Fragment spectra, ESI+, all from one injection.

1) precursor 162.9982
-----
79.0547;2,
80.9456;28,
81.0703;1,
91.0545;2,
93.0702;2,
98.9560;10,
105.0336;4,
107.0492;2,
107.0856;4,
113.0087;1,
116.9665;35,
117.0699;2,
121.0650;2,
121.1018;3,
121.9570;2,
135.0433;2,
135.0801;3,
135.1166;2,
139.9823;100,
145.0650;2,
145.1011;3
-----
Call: Reads as inorganic or metal-containing ion. This scan alone may not settle the call. (p = 0.78). tR 8.8 min.

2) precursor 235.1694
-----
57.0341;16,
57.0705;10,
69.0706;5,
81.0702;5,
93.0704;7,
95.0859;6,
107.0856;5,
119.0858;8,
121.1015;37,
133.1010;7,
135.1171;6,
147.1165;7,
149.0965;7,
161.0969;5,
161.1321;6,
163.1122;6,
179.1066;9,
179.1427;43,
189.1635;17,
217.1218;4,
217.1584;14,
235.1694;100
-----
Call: Likely formula C15H22O2 ([M+H]+, ion C15H23O2+). (p = 0.87). tR 8.8 min.
Assigned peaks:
- 57.0341 = C3H5O+
- 57.0705 = C4H9+
- 69.0706 = C5H9+
- 81.0702 = C6H9+
- 93.0704 = C7H9+
- 95.0859 = C7H11+
- 107.0856 = C8H11+
- 119.0858 = C9H11+
- 121.1015 = C9H13+
- 133.1010 = C10H13+
- 135.1171 = C10H15+
- 147.1165 = C11H15+
- 149.0965 = C10H13O+
- 161.0969 = C11H13O+
- 161.1321 = C12H17+
- 163.1122 = C11H15O+
- 179.1066 = C11H15O2+
- 179.1427 = C12H19O+
- 189.1635 = C14H21+
- 217.1584 = C15H21O+
- 235.1694 = C15H23O2+ precursor

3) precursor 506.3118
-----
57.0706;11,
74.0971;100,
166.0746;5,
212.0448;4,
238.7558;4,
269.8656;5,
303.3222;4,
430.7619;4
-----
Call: Ion formula probably C28H44NO7+. Another ion of the same compound would help confirm this. (p = 0.67). tR 8.8 min.
Assigned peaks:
- 57.0706 = C4H9+
- 74.0971 = C4H12N+

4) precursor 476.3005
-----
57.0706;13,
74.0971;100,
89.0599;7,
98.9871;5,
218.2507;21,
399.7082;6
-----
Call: The ion is C27H42NO6+. This scan alone may not settle the call. (p = 0.92). tR 8.9 min.
Assigned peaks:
- 57.0706 = C4H9+

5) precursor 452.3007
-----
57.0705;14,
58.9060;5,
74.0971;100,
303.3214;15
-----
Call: The ion is C25H42NO6+. This scan alone may not settle the call. (p = 0.91). tR 8.9 min.
Assigned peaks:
- 57.0705 = C4H9+
- 74.0971 = C4H12N+

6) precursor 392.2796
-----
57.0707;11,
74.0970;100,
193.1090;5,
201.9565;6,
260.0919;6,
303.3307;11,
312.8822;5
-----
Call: Ion formula probably C23H38NO4+. (p = 0.66). tR 8.9 min.
Possible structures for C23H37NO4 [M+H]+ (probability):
- methyl 4-[11-(butylamino)-11-oxoundecoxy]benzoate, CCCCNC(=O)CCCCCCCCCCOc1ccc(C(=O)OC)cc1 (0.21)
- CCN(CC)C(=O)C1CCC2C3CCC(=O)C(C)(CCC(=O)O)C3CCC12C (0.13)
- something else (0.66)
Assigned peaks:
- 57.0707 = C4H9+
- 74.0970 = C4H12N+

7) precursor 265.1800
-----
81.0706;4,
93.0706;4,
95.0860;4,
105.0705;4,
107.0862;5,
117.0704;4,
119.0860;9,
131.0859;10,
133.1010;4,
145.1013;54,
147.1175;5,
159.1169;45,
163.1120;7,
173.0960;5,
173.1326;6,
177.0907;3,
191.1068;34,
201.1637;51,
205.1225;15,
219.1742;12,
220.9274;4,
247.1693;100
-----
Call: Likely formula C16H24O3 ([M+H]+, ion C16H25O3+). (p = 0.90). tR 8.9 min.
Assigned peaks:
- 93.0706 = C7H9+
- 107.0862 = C8H11+
- 117.0704 = C9H9+
- 119.0860 = C9H11+
- 131.0859 = C10H11+
- 145.1013 = C11H13+
- 147.1175 = C11H15+
- 159.1169 = C12H15+
- 163.1120 = C11H15O+
- 173.1326 = C13H17+
- 191.1068 = C12H15O2+
- 201.1637 = C15H21+
- 205.1225 = C13H17O2+
- 219.1742 = C15H23O+
- 247.1693 = C16H23O2+

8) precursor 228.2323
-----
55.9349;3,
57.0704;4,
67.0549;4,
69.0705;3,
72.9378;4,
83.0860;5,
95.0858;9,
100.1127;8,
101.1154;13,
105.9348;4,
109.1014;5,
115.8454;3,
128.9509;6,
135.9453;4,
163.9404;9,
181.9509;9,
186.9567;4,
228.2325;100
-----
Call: Ion formula probably C14H30NO+. This spectrum alone may not be enough to confirm it. tR 9.0 min.

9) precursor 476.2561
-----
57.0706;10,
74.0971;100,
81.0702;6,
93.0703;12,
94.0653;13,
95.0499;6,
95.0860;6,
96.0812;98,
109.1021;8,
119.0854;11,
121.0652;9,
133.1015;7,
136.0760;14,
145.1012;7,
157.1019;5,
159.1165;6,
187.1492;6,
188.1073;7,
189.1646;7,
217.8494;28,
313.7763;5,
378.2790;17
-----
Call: Tentative formulas, best first: C26H39NO5P+, score 0.20. Fragments with one fitting formula: 157.1019 C12H13+, 145.1012 C11H13+, 136.0760 C8H10NO+, 133.1015 C10H13+, 121.0652 C8H9O+, 119.0854 C9H11+, 96.0812 C6H10N+, 95.0860 C7H11+, 95.0499 C6H7O+, 94.0653 C6H8N+, 93.0703 C7H9+, 81.0702 C6H9+, 74.0971 C4H12N+. tR 9.0 min.

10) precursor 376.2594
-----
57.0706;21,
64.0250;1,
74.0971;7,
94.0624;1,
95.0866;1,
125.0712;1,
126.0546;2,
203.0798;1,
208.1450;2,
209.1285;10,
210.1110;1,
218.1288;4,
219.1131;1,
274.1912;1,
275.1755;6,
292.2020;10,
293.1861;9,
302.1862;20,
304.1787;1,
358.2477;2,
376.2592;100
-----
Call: [M+H]+ of C21H33N3O3, probably CC(C)(C)C(=O)Nc1cc(NC(=O)C(C)(C)C)cc(NC(=O)C(C)(C)C)c1. Class: Benzene and substituted derivatives. (p = 0.74). tR 9.0 min.
Possible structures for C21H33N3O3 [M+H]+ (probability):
- CC(C)(C)C(=O)Nc1cc(NC(=O)C(C)(C)C)cc(NC(=O)C(C)(C)C)c1 (0.74)
- something else (0.26)
Assigned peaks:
- 57.0706 = C4H9+ (piece *C(C)(C)C)
- 74.0971 = C4H12N+
- 126.0546 = C6H8NO2+
- 208.1450 = C11H18N3O+
- 209.1285 = C11H17N2O2+
- 218.1288 = C12H16N3O+
- 219.1131 = C12H15N2O2+
- 275.1755 = C16H23N2O2+ (piece *c1cc(NC(=O)C(C)(C)C)cc(NC(=O)C(C)(C)C)c1)
- 292.2020 = C16H26N3O2+ (piece *Nc1cc(NC(=O)C(C)(C)C)cc(NC(=O)C(C)(C)C)c1)
- 293.1861 = C16H25N2O3+
- 376.2592 = C21H34N3O3+ precursor

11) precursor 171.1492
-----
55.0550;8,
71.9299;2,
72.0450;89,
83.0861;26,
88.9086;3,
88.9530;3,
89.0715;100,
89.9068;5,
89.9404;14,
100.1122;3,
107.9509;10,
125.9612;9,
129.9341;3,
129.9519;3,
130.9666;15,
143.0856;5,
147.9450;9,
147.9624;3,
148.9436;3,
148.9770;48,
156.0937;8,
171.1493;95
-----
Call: [M+H]+ of C9H18N2O; best candidate, uncertain: 3-Cyclohexyl-1,1-dimethylurea, CN(C)C(=O)NC1CCCCC1. (p = 0.55). tR 9.0 min.
Possible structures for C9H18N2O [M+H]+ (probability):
- 3-Cyclohexyl-1,1-dimethylurea, CN(C)C(=O)NC1CCCCC1 (0.55)
- something else (0.45)
Assigned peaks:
- 55.0550 = C4H7+
- 72.0450 = C3H6NO+
- 83.0861 = C6H11+
- 89.0715 = C3H9N2O+
- 171.1493 = C9H19N2O+ precursor

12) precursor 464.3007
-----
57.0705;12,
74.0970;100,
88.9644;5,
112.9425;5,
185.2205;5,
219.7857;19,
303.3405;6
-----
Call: Ion formula probably C26H42NO6+. This scan alone may not settle the call. (p = 0.80). tR 9.0 min.
Possible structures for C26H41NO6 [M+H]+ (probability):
- CC(CC(=O)NC(CO)C(=O)O)C1CCC2C3C(O)CC4CC(=O)CCC4(C)C3CCC12C (in silico) (0.10)
- something else (0.90)
Assigned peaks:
- 57.0705 = C4H9+
- 74.0970 = C4H12N+

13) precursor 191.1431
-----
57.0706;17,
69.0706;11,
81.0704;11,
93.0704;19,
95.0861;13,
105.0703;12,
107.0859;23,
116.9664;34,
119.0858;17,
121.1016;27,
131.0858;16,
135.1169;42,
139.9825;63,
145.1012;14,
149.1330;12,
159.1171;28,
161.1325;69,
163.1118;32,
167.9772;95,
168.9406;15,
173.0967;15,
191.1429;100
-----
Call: The ion is C13H19O+. (p = 1.00). tR 9.0 min.
Assigned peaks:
- 57.0706 = C4H9+
- 69.0706 = C5H9+
- 81.0704 = C6H9+
- 93.0704 = C7H9+
- 95.0861 = C7H11+
- 105.0703 = C8H9+
- 107.0859 = C8H11+
- 119.0858 = C9H11+
- 121.1016 = C9H13+
- 131.0858 = C10H11+
- 135.1169 = C10H15+
- 145.1012 = C11H13+
- 149.1330 = C11H17+
- 159.1171 = C12H15+
- 161.1325 = C12H17+
- 163.1118 = C11H15O+
- 191.1429 = C13H19O+ precursor

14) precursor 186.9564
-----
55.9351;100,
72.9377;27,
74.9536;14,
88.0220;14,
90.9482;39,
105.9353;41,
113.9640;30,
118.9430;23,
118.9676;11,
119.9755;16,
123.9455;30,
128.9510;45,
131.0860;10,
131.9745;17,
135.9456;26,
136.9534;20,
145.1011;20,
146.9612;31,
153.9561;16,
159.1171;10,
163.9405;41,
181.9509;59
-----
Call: Reads as inorganic or metal-containing ion. (p = 0.80). tR 9.1 min.

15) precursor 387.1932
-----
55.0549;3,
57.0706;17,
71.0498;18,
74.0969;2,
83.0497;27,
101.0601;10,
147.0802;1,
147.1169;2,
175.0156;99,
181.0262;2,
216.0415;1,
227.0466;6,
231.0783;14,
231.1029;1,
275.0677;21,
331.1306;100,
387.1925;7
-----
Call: Ion formula probably C21H27N2O5+. (p = 0.75). tR 9.1 min.
Assigned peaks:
- 57.0706 = C4H9+
- 71.0498 = C4H7O+
- 83.0497 = C5H7O+
- 101.0601 = C5H9O2+
- 227.0466 = C12H7N2O3+
- 275.0677 = C13H11N2O5+
- 331.1306 = C17H19N2O5+
- 387.1925 = C21H27N2O5+ precursor

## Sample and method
Source given for the study: environmental samples
MS platform: Q Exactive HF
Preparation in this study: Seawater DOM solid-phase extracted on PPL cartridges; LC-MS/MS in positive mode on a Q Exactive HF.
Material: seawater dissolved organic matter
Setting: incubation experiment E3
Extract: PPL solid-phase extraction
Method: LC-MS/MS positive mode, Q Exactive HF
Dataset: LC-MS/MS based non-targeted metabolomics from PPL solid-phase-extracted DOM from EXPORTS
Keywords: DOM, LC-MS/MS
